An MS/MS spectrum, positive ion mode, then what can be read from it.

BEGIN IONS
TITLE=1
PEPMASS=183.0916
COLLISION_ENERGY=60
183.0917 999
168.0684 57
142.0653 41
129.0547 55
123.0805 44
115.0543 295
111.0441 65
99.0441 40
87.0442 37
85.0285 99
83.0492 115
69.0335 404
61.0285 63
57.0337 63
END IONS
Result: Ion formula probably C12H11N2+. This spectrum alone may not be enough to confirm it. The spectrum may be mixed. Elutes at 4.8 min.

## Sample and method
Source: Cormus domestica
Instrument: Thermo Q Exactive Orbitrap
This injection: extract: ethanol:water 4:1; material: fruit; method: positive mode, data-dependent top5 MS2; time: T2 (ripening stage 2); chromatography: Reversed phase; ACQUITY UPLC BEH C18 (100 x 2.1mm,1.7um)
Data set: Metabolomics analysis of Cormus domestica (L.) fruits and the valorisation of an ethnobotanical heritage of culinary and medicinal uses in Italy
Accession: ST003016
